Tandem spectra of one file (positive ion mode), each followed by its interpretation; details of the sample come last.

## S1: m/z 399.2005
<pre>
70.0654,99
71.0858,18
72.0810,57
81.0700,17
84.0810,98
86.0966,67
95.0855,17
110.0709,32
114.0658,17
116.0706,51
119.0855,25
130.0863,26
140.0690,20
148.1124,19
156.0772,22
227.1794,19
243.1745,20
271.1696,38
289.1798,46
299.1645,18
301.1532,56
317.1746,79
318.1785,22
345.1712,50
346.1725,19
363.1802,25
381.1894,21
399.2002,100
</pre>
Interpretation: Neutral losses: H2O to 381.1894, 2 H2O to 363.1802. Fragments with one fitting formula: 148.1124 C10H14N+, 119.0855 C9H11+, 116.0706 C5H10NO2+, 110.0709 C5H8N3+, 95.0855 C7H11+, 86.0966 C5H12N+, 84.0810 C5H10N+, 81.0700 C6H9+, 72.0810 C4H10N+, 71.0858 C5H11+, 70.0654 C4H8N+. Often a marker: 110.0709 (histidine immonium), 86.0966 (leucine or isoleucine immonium), 84.0810 (lysine or pipecolate immonium); isomers are possible. No confident formula. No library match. RT = 2.2 min

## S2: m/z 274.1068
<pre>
67.0546,2
69.0702,2
70.0654,15 (C4H8N+)
72.0811,3 (C4H10N+)
81.0699,4 (C6H9+)
84.0809,11 (C5H10N+)
86.0966,7
91.0540,3 (C7H7+)
107.0490,4 (C7H7O+)
116.0702,3 (C5H10NO2+)
126.0550,3 (C6H8NO2+)
130.0864,2
132.1017,2
133.1008,3
147.0440,3 (C9H7O2+)
153.0184,3 (C7H5O4+)
193.1217,2
199.0944,6
201.0907,4 (C13H13O2+ (loss of C2H3NO2))
211.1324,1
227.0893,3
228.1021,55 (C14H14NO2+ (loss of CH2O2))
229.1054,8
245.0999,8
256.0963,4 (C15H14NO3+ (loss of H2O))
256.1550,2
256.1901,5
274.1069,100 (C15H16NO4+ (precursor))
</pre>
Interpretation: Likely formula C15H15NO4 ([M+H]+, ion C15H16NO4+). Class: Carboxylic acids and derivatives. This scan alone may not settle the call. (p = 0.83). RT = 2.2 min

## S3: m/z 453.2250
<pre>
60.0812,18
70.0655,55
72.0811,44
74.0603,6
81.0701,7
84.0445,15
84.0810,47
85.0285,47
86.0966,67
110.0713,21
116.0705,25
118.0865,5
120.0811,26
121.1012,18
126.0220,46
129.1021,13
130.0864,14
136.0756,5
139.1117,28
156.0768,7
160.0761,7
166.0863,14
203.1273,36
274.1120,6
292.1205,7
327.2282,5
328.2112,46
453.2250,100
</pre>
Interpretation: Fragments with one fitting formula: 120.0811 C8H10N+, 118.0865 C5H12NO2+, 116.0705 C5H10NO2+, 86.0966 C5H12N+, 85.0285 C4H5O2+, 84.0810 C5H10N+, 84.0445 C4H6NO+, 81.0701 C6H9+, 74.0603 C3H8NO+, 72.0811 C4H10N+, 70.0655 C4H8N+, 60.0812 C3H10N+. Often a marker: 120.0811 (phenylalanine immonium), 86.0966 (leucine or isoleucine immonium), 85.0285 (the acylcarnitine marker); isomers are possible. No confident formula. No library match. RT = 2.2 min

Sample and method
Organism: Mus musculus
Instrument: Q Exactive
Study design: Untargeted metabolomics of mice exposed to sleep disruption.
Preparation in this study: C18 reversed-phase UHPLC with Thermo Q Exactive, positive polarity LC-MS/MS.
Strain: C57BL/6N
Method: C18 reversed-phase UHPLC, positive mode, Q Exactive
Treatment: sleep disruption (group not specified)
Project: ONR MouseStudy
Tags: Sleep disruption
